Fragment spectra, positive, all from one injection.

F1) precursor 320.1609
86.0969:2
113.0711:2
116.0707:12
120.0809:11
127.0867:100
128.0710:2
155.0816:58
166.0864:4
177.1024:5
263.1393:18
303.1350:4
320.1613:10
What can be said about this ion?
Likely Gly-Pro-Phe, NCC(=O)N1CCCC1C(=O)NC(Cc1ccccc1)C(=O)O or a close isomer (C16H21N3O4, [M+H]+). Eluted at 2.1 min.
Structure candidates for C16H21N3O4 [M+H]+, most likely first: Gly-Pro-Phe, NCC(=O)N1CCCC1C(=O)NC(Cc1ccccc1)C(=O)O, p=74% | something else, p=26%
Peaks: 320.1613: precursor | 263.1393: C14H19N2O3+ (loss of C2H3NO) | 177.1024: C10H13N2O+ | 155.0816: C7H11N2O2+ | 127.0867: C6H11N2O+ | 120.0809: C8H10N+ | 116.0707: C5H10NO2+

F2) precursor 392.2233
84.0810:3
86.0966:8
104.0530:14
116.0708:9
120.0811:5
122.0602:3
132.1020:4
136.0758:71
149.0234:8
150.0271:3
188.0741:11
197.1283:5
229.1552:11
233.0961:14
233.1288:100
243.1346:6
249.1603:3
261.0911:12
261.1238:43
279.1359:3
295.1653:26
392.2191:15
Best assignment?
Small ions: 136.0758 C8H10NO+, 116.0708 C5H10NO2+, 86.0966 C5H12N+. Eluted at 2.3 min.

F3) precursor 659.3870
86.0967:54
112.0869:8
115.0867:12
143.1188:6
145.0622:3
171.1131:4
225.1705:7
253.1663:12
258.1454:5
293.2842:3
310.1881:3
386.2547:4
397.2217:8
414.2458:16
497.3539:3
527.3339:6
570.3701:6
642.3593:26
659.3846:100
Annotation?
Ion C27H51N10O9+, likely [M+H]+ of C27H50N10O9; structure open. This scan alone may not settle the call. Eluted at 2.3 min.
Peaks: 659.3846: precursor | 642.3593: C27H48N9O9+ (loss of NH3) | 310.1881: C14H24N5O3+ | 253.1663: C12H21N4O2+ | 225.1705: C11H21N4O+ | 171.1131: C8H15N2O2+ | 143.1188: C7H15N2O+ | 115.0867: C5H11N2O+ | 112.0869: C5H10N3+ | 86.0967: C5H12N+

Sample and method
Species: Bacillus subtilis
Instrument: Q Exactive
Dataset: Bacillus-Fungus interaction IV
